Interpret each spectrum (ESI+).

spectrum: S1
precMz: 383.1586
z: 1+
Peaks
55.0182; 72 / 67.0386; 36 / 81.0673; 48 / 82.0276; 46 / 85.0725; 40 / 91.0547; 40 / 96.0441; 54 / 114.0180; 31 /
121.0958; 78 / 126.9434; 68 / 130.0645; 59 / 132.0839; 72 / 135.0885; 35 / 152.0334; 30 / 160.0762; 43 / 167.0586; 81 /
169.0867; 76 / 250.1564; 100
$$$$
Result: By mass alone: 121.0958 C4H13N2O2+, 114.0180 C4H4NO3+, 91.0547 C7H7+, 55.0182 C3H3O+. RT = 1.5 min

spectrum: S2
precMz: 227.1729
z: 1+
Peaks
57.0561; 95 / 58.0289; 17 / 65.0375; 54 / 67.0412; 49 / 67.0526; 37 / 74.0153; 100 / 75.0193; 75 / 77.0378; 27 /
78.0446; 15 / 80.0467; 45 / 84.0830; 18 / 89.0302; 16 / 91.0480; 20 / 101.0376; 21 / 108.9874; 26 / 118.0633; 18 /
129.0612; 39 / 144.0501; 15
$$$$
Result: Best ion formula, uncertain: C12H23N2O2+. A better scan would help confirm this. Confidence 0.65. RT = 1.5 min.
Assigned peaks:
  58.0289 = C2H4NO+ loss of C10H19NO
  65.0375 = C5H5+ loss of C7H18N2O2
  67.0526 = C5H7+ loss of C7H16N2O2
  77.0378 = C6H5+ loss of C6H18N2O2
  101.0376 = C8H5+ loss of C4H18N2O2
  118.0633 = C8H8N+ loss of C4H15NO2
Structure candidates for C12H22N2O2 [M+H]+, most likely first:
  1-N,2-N-bis(prop-2-enoxy)cyclohexane-1,2-diamine, C=CCONC1CCCCC1NOCC=C, p=9%
  CC(=NOCC(O)CNC(C)(C)C)C1C=C1 (in silico), p=7%
  not listed, p=84%

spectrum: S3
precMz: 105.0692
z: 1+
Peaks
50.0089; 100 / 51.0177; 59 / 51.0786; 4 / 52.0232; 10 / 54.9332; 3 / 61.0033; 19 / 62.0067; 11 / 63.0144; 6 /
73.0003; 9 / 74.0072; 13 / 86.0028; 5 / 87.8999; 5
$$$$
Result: Composition C8H9+; not identified further. Much of the strong signal is not assigned to this ion. RT = 1.5 min

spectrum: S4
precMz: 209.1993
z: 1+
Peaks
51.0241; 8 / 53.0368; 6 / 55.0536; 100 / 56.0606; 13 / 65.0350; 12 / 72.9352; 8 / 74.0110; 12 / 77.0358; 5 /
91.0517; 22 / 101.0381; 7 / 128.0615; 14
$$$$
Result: Best ion formula, uncertain: C13H25N2+. Confidence 0.63. RT = 1.6 min.
Assigned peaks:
  51.0241 = C4H3+ loss of C9H22N2
  53.0368 = C4H5+ loss of C9H20N2
  55.0536 = C4H7+ loss of C9H18N2

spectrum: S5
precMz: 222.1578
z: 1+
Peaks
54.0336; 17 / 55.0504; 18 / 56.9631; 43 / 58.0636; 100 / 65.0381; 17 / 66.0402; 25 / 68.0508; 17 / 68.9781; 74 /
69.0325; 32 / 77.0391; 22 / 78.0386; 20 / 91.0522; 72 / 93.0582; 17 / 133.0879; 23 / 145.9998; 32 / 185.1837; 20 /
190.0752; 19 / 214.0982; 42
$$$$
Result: By mass alone: 68.0508 C4H6N+, 58.0636 C3H8N+, 54.0336 C3H4N+. RT = 1.7 min

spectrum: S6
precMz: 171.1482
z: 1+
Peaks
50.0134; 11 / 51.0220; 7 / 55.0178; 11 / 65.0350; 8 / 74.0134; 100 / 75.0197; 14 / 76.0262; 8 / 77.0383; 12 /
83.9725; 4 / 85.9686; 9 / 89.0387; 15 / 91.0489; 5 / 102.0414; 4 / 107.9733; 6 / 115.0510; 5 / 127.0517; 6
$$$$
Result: Best ion formula, uncertain: C9H19N2O+. A better scan would help confirm this. Much of the strong signal is not assigned to this ion. RT = 1.7 min

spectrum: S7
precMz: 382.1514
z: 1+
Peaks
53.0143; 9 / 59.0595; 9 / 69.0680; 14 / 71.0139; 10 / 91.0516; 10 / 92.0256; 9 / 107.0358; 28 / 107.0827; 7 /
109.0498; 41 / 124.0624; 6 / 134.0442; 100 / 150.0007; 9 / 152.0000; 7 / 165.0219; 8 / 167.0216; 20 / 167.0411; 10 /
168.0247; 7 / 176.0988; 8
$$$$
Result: Best ion formula, uncertain: C16H24N5O4S+. Confidence 0.58. RT = 1.7 min.
Assigned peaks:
  53.0143 = C2HN2+
  59.0595 = C2H7N2+
  69.0680 = C5H9+
  71.0139 = C3H3O2+
  107.0358 = C4H3N4+
  107.0827 = C3H11N2O2+
  150.0007 = C7H4NOS+
  152.0000 = C3H6NO4S+
Structure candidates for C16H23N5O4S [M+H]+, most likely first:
  CSc1nc(NCC=C(C)C)c2ncn(C3OC(CO)C(O)C3O)c2n1, p=43%
  not listed, p=57%

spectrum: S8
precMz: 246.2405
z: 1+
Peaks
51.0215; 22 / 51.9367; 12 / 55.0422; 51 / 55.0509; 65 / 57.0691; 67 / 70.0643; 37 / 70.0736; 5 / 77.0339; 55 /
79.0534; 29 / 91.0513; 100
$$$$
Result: Best ion formula, uncertain: C14H32NO2+. A better scan would help confirm this. Much of the strong signal is not assigned to this ion. RT = 1.7 min

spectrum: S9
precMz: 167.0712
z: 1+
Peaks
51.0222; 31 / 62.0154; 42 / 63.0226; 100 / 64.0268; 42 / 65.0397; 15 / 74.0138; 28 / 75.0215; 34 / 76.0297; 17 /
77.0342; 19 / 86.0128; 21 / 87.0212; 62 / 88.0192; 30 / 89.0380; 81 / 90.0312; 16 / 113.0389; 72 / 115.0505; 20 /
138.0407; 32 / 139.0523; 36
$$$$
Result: Neutral losses: 3 H2O to 113.0389. By mass alone: 65.0397 C5H5+. Ranked ion formulas (unconfirmed): C9H11O3+ (score 0.41, explains 65%). RT = 1.8 min

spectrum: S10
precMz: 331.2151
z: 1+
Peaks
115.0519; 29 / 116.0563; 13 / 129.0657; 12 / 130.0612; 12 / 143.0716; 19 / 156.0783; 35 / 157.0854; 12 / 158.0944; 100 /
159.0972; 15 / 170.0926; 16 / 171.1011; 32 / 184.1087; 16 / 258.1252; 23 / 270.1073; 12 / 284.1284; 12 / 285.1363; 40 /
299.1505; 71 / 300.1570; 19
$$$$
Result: Best ion formula, uncertain: C23H27N2+. A better scan would help confirm this. Much of the strong signal is not assigned to this ion. RT = 1.8 min

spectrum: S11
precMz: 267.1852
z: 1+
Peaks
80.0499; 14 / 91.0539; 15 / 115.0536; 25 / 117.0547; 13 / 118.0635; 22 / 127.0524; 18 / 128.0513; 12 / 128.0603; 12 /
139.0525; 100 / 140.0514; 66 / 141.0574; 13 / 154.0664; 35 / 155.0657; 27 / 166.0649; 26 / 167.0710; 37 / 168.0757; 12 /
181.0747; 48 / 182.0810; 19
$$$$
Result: Likely calcium adduct ion: CaC14H29NO+. Confidence 0.55. RT = 1.8 min

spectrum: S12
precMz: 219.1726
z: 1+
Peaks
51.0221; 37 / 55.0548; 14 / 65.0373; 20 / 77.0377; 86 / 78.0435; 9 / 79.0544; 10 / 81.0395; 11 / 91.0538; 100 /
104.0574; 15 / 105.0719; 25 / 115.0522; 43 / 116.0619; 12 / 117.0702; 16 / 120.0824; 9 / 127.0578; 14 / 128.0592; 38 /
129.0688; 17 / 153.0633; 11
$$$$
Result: Composition C15H23O+; not identified further. A better scan would help confirm this. Confidence 0.91. RT = 1.8 min.
Assigned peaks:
  51.0221 = C4H3+ loss of C11H20O
  55.0548 = C4H7+ loss of C11H16O
  65.0373 = C5H5+ loss of C10H18O
  77.0377 = C6H5+ loss of C9H18O
  79.0544 = C6H7+ loss of C9H16O
  91.0538 = C7H7+ loss of C8H16O
  117.0702 = C9H9+ loss of C6H14O

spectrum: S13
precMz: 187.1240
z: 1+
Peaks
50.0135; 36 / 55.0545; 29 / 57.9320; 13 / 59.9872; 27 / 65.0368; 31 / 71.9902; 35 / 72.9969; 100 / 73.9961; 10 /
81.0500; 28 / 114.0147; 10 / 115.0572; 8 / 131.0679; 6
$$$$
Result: Ion C9H19N2S+, likely [M+H]+ of C9H18N2S; structure open. A better scan would help confirm this. Confidence 0.75. RT = 1.9 min.
Assigned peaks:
  55.0545 = C4H7+ loss of C5H12N2S
  65.0368 = C5H5+ loss of C4H14N2S
  71.9902 = C2H2NS+ loss of C7H17N
  115.0572 = C6H11S+ loss of C3H8N2

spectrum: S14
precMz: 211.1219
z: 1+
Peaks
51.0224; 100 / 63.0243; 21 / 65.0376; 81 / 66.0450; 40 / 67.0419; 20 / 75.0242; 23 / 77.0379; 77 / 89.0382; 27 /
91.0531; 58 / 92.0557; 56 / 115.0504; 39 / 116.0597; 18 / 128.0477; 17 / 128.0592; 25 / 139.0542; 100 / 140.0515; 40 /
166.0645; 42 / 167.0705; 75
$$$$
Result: Ion C14H15N2+, likely [M+H]+ of C14H14N2; structure open. Confidence 0.88. RT = 1.9 min.
Assigned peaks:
  51.0224 = C4H3+ loss of C10H12N2
  63.0243 = C5H3+ loss of C9H12N2
  65.0376 = C5H5+ loss of C9H10N2
  77.0379 = C6H5+ loss of C8H10N2
  89.0382 = C7H5+ loss of C7H10N2
  91.0531 = C7H7+ loss of C7H8N2
  128.0477 = C9H6N+ loss of C5H9N
  139.0542 = C11H7+ loss of C3H8N2
  166.0645 = C12H8N+ loss of C2H7N
Structure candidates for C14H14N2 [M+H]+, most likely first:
  N,N-diphenylaziridin-1-amine, c1ccc(N(c2ccccc2)N2CC2)cc1, p=7%
  2-ethenyl-1,1-diphenylhydrazine, C=CNN(c1ccccc1)c1ccccc1, p=5%
  not listed, p=88%

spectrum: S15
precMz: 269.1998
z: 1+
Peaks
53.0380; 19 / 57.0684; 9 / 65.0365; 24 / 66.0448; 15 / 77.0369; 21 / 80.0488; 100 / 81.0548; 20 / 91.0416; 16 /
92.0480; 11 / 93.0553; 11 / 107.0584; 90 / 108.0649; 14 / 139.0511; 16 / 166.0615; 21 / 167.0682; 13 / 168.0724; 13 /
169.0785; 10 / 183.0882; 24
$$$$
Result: Composition C18H25N2+; not identified further. A better scan would help confirm this. Much of the strong signal is not assigned to this ion. RT = 1.9 min

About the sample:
Sample origin: Antarctic bacteria
MS platform: Agilent QTOF
Medium: ISP4
Treatment: lipopolysaccharide (LPS)
Dataset: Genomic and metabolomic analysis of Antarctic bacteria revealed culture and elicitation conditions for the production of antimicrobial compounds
